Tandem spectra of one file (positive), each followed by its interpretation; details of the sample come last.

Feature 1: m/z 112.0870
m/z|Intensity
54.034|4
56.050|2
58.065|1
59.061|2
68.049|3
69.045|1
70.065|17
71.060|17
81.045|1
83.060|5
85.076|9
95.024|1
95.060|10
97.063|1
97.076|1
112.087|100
Ion formula C5H10N3+; adduct and structure open. This scan alone may not settle the call. Elutes at 9.2 min.
Peak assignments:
- 54.034 C3H4N+ (loss of C2H6N2)
- 56.050 C3H6N+ (loss of C2H4N2)
- 58.065 C3H8N+ (loss of C2H2N2)
- 59.061 C2H7N2+ (loss of C3H3N)
- 68.049 C4H6N+ (loss of CH4N2)
- 69.045 C3H5N2+ (loss of C2H5N)
- 70.065 C4H8N+ (loss of CH2N2)
- 71.060 C3H7N2+ (loss of C2H3N)
- 81.045 C4H5N2+ (loss of CH5N)
- 83.060 C4H7N2+ (loss of CH3N)
- 85.076 C4H9N2+ (loss of HCN)
- 95.060 C5H7N2+ (loss of NH3)
- 112.087 precursor

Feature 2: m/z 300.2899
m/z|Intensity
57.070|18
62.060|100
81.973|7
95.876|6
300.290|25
[M+H]+ of C18H37NO2; a weak lead is Palmitoylethanolamide, CCCCCCCCCCCCCCCC(=O)NCCO or something close to it. Elutes at 8.4 min.
Peak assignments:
- 57.070 C4H9+
- 62.060 C2H8NO+
- 300.290 precursor
Ranked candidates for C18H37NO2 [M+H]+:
- Palmitoylethanolamide, CCCCCCCCCCCCCCCC(=O)NCCO, p=0.58
- not listed, p=0.42

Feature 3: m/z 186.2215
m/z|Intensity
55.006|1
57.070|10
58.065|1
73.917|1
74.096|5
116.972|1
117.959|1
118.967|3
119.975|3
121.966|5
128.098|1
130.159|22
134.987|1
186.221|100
Best ion formula, uncertain: C12H28N+. This scan alone may not settle the call. Elutes at 9.9 min.
Peak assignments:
- 57.070 C4H9+ (loss of C8H19N)
- 58.065 C3H8N+ (loss of C9H20)
- 74.096 C4H12N+ (loss of C8H16)
- 130.159 C8H20N+ (loss of C4H8)
- 186.221 precursor

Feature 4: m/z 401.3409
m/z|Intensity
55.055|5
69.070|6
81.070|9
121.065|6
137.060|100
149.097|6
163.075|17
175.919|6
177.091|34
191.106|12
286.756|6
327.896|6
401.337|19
Ion formula C27H45O2+; adduct and structure open. Class: Prenol lipids. This scan alone may not settle the call. Elutes at 9.0 min.
Peak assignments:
- 55.055 C4H7+
- 69.070 C5H9+
- 81.070 C6H9+
- 121.065 C8H9O+
- 137.060 C8H9O2+
- 149.097 C10H13O+
- 163.075 C10H11O2+
- 177.091 C11H13O2+
- 191.106 C12H15O2+
- 401.337 precursor
Ranked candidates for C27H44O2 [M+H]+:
- CC(=CCCC1(C)CCc2cc(O)cc(C)c2O1)CCCC(C)CCCC(C)C, p=0.28
- not listed, p=0.72

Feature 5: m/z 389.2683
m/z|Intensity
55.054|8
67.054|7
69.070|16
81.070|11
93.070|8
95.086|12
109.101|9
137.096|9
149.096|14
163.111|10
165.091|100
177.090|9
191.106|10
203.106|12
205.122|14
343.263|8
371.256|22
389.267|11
Ion C24H37O4+, likely [M+H]+ of C24H36O4; structure open. Class: Prenol lipids. Elutes at 8.0 min.
Peak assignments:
- 55.054 C4H7+
- 67.054 C5H7+
- 69.070 C5H9+
- 81.070 C6H9+
- 93.070 C7H9+
- 95.086 C7H11+
- 109.101 C8H13+
- 137.096 C9H13O+
- 149.096 C10H13O+
- 163.111 C11H15O+
- 165.091 C10H13O2+
- 177.090 C11H13O2+
- 191.106 C12H15O2+ (loss of C12H22O2)
- 203.106 C13H15O2+ (loss of C11H22O2)
- 205.122 C13H17O2+ (loss of C11H20O2)
- 343.263 C23H35O2+ (loss of CH2O2)
- 371.256 C24H35O3+ (loss of H2O)
- 389.267 precursor
Ranked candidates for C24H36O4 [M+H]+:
- CC(=CCCC(C)CCCC1(C)CCc2c(C)c(O)c(C)c(C)c2O1)C(=O)O (in silico), p=0.15
- not listed, p=0.85

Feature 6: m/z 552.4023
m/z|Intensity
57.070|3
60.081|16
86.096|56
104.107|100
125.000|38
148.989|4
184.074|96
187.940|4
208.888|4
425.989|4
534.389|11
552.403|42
Ion C28H59NO7P+, likely [M+H]+ of C28H58NO7P; structure open. Elutes at 8.9 min.
Peak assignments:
- 60.081 C3H10N+
- 86.096 C5H12N+
- 104.107 C5H14NO+
- 125.000 C2H6O4P+
- 534.389 C28H57NO6P+ (loss of H2O)
- 552.403 precursor

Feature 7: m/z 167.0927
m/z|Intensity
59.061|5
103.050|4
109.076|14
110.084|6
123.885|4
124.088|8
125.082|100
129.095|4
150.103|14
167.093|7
Best ion formula, uncertain: C7H11N4O+. This scan alone may not settle the call. Elutes at 9.8 min.
Peak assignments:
- 59.061 C2H7N2+ (loss of C5H4N2O)
- 109.076 C6H9N2+ (loss of CH2N2O)
- 124.088 C6H10N3+ (loss of HNCO)
- 125.082 C5H9N4+ (loss of C2H2O)
- 167.093 precursor
Ranked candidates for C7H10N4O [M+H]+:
- CC(=O)Nc1nc(C)nc(C)n1 (in silico), p=0.04
- CC(=O)Nc1nnc(C)c(C)n1 (in silico), p=0.03
- N-[6-(methylamino)pyrimidin-4-yl]acetamide, CNc1cc(NC(C)=O)ncn1, p=0.03
- not listed, p=0.90

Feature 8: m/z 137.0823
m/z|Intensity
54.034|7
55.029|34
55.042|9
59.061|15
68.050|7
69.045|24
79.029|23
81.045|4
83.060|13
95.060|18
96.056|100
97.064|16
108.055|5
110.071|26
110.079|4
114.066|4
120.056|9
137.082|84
Ion formula C6H9N4+; adduct and structure open. This scan alone may not settle the call. Elutes at 9.5 min.
Peak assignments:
- 54.034 C3H4N+ (loss of C3H5N3)
- 55.029 C2H3N2+ (loss of C4H6N2)
- 59.061 C2H7N2+ (loss of C4H2N2)
- 68.050 C4H6N+ (loss of C2H3N3)
- 69.045 C3H5N2+ (loss of C3H4N2)
- 79.029 C4H3N2+ (loss of C2H6N2)
- 81.045 C4H5N2+ (loss of C2H4N2)
- 83.060 C4H7N2+ (loss of C2H2N2)
- 95.060 C5H7N2+ (loss of CH2N2)
- 96.056 C4H6N3+ (loss of C2H3N)
- 108.055 C5H6N3+ (loss of CH3N)
- 110.071 C5H8N3+ (loss of HCN)
- 120.056 C6H6N3+ (loss of NH3)
- 137.082 precursor

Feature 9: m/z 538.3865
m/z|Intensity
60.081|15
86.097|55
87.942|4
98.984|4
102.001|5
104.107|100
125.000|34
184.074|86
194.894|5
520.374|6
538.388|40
A weak lead: LPC 19:0, C27H56NO7P, [M+H]+. Elutes at 8.6 min.
Peak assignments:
- 60.081 C3H10N+
- 86.097 C5H12N+
- 98.984 H4O4P+
- 104.107 C5H14NO+
- 125.000 C2H6O4P+
- 520.374 C27H55NO6P+ (loss of H2O)
- 538.388 precursor

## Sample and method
Species: Mus musculus
Instrument: Q Exactive
Study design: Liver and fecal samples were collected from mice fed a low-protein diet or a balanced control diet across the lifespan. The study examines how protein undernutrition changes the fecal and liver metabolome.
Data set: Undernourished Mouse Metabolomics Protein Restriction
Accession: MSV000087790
